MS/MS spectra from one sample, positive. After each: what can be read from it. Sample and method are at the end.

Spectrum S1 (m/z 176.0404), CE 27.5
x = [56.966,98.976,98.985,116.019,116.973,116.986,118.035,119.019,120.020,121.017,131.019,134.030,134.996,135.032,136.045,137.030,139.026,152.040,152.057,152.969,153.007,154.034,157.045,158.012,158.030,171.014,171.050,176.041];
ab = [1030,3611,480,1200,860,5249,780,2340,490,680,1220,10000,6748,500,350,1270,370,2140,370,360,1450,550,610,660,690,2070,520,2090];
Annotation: Losses from the precursor: C2H2O to 134.030, CH3NO to 131.019, C2H4O2 to 116.019. Formula: undetermined. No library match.

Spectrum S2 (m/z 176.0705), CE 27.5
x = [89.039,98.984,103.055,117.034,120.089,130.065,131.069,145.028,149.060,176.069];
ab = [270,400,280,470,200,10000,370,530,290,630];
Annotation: Tentatively Indole-3-acetic acid, O=C(O)Cc1c[nH]c2ccccc12 (C10H9NO2, [M+H]+). Likely class: Indoles and derivatives.
Structure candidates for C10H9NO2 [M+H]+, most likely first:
- Indole-3-acetic acid, O=C(O)Cc1c[nH]c2ccccc12 (69%)
- not listed (31%)
Annotated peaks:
- 117.034 = C8H5O+ (loss of C2H5NO)
- 130.065 = C9H8N+ (loss of CH2O2)
- 145.028 = C9H5O2+ (loss of CH5N)

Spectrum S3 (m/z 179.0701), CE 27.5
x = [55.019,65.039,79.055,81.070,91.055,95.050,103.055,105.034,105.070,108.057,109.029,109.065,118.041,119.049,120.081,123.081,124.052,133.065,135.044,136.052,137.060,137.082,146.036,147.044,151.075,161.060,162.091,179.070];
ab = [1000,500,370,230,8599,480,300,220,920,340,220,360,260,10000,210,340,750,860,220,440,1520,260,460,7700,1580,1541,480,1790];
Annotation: Tentatively Methyl 4-hydroxycinnamate, COC(=O)C=Cc1ccc(O)cc1 (C10H10O3, [M+H]+).
Structure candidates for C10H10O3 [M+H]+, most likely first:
- Methyl 4-hydroxycinnamate, COC(=O)C=Cc1ccc(O)cc1 (66%)
- not listed (34%)
Annotated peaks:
- 55.019 = C3H3O+
- 65.039 = C5H5+
- 91.055 = C7H7+ (loss of C3H4O3)
- 95.050 = C6H7O+ (loss of C4H4O2)
- 105.070 = C8H9+ (loss of C2H2O3)
- 119.049 = C8H7O+ (loss of C2H4O2)
- 133.065 = C9H9O+ (loss of CH2O2)
- 137.060 = C8H9O2+ (loss of C2H2O)
- 147.044 = C9H7O2+ (loss of CH4O)
- 151.075 = C9H11O2+ (loss of CO)
- 161.060 = C10H9O2+ (loss of H2O)
- 179.070 = C10H11O3+ precursor

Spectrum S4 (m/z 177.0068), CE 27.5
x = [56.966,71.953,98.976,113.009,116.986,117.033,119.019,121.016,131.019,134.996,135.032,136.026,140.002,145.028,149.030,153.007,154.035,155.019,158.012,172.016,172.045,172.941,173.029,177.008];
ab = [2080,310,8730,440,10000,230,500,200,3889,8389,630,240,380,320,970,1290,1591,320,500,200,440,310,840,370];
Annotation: Likely calcium adduct ion: CaC4H9O5+.

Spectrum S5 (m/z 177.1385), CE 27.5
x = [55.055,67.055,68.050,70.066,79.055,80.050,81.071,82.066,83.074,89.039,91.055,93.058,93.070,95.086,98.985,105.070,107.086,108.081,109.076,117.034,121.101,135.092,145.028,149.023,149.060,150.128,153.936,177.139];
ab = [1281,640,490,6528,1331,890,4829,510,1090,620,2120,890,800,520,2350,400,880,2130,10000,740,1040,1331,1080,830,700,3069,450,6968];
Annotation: Likely formula C11H16N2 ([M+H]+, ion C11H17N2+).
Annotated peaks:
- 55.055 = C4H7+
- 67.055 = C5H7+
- 68.050 = C4H6N+
- 70.066 = C4H8N+
- 79.055 = C6H7+ (loss of C5H10N2)
- 80.050 = C5H6N+ (loss of C6H11N)
- 81.071 = C6H9+ (loss of C5H8N2)
- 82.066 = C5H8N+ (loss of C6H9N)
- 89.039 = C7H5+ (loss of C4H12N2)
- 91.055 = C7H7+ (loss of C4H10N2)
- 93.070 = C7H9+ (loss of C4H8N2)
- 95.086 = C7H11+ (loss of C4H6N2)
- 105.070 = C8H9+ (loss of C3H8N2)
- 107.086 = C8H11+ (loss of C3H6N2)
- 108.081 = C7H10N+ (loss of C4H7N)
- 109.076 = C6H9N2+ (loss of C5H8)
- 121.101 = C9H13+ (loss of C2H4N2)
- 135.092 = C8H11N2+ (loss of C3H6)
- 150.128 = C10H16N+ (loss of HCN)
- 177.139 = C11H17N2+ precursor

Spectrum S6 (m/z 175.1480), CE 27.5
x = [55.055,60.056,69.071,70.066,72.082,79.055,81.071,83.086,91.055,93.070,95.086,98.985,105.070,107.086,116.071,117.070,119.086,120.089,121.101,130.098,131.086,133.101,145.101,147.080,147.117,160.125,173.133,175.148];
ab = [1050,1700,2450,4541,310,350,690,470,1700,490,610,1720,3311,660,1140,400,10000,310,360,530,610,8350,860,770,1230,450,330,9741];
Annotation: Losses from the precursor: C2H4 to 147.117, C3H6 to 133.101, C4H8 to 119.086. Small ions: 147.117 C11H15+, 145.101 C11H13+, 133.101 C10H13+, 131.086 C10H11+, 119.086 C9H11+, 107.086 C8H11+, 105.070 C8H9+, 95.086 C7H11+, 91.055 C7H7+, 81.071 C6H9+. Possible markers: 91.055 (benzyl or tropylium). Formula: undetermined. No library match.

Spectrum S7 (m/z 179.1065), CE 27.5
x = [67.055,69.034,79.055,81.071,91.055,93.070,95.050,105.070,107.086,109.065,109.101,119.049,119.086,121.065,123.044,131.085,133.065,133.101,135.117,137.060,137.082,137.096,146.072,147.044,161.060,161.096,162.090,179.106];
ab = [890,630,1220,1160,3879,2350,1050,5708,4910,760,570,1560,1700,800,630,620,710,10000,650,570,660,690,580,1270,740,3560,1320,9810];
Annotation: Likely formula C11H14O2 ([M+H]+, ion C11H15O2+).
Structure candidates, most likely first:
- Loliolide, CC1(C)CC(O)CC2(C)OC(=O)C=C12 as [M+H-H2O]+ (19%)
- 4a,7-dimethyl-6,8a-dihydro-5H-chromen-2-one, CC1=CC2OC(=O)C=CC2(C)CC1 as [M+H]+ (4%)
- not listed (77%)
Annotated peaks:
- 67.055 = C5H7+
- 69.034 = C4H5O+
- 79.055 = C6H7+
- 81.071 = C6H9+ (loss of C5H6O2)
- 91.055 = C7H7+ (loss of C4H8O2)
- 93.070 = C7H9+ (loss of C4H6O2)
- 95.050 = C6H7O+ (loss of C5H8O)
- 105.070 = C8H9+ (loss of C3H6O2)
- 107.086 = C8H11+ (loss of C3H4O2)
- 109.065 = C7H9O+ (loss of C4H6O)
- 109.101 = C8H13+ (loss of C3H2O2)
- 119.049 = C8H7O+ (loss of C3H8O)
- 119.086 = C9H11+ (loss of C2H4O2)
- 121.065 = C8H9O+ (loss of C3H6O)
- 123.044 = C7H7O2+ (loss of C4H8)
- 131.085 = C10H11+ (loss of CH4O2)
- 133.065 = C9H9O+ (loss of C2H6O)
- 133.101 = C10H13+ (loss of CH2O2)
- 135.117 = C10H15+ (loss of CO2)
- 137.060 = C8H9O2+ (loss of C3H6)
- 137.096 = C9H13O+ (loss of C2H2O)
- 161.096 = C11H13O+ (loss of H2O)
- 179.106 = C11H15O2+ precursor

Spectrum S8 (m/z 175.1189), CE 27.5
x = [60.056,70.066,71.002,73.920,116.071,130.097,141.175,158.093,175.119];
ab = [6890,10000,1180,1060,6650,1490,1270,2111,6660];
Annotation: Tentatively Arginine, NC(N)=NCCCC(N)C(=O)O (C6H14N4O2, [M+H]+). Likely class: Carboxylic acids and derivatives.
Structure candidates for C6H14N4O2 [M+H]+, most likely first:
- Arginine, NC(N)=NCCCC(N)C(=O)O (68%)
- not listed (32%)
Annotated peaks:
- 70.066 = C4H8N+
- 116.071 = C5H10NO2+ (loss of CH5N3)
- 130.097 = C5H12N3O+ (loss of CH3NO)
- 158.093 = C6H12N3O2+ (loss of NH3)
- 175.119 = C6H15N4O2+ precursor

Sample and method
Species named by the depositors: Passiflora edulis
Instrument: Q Exactive
Title: Reference metabolome of Passiflora edulis, several tissues, redundant spectra removed
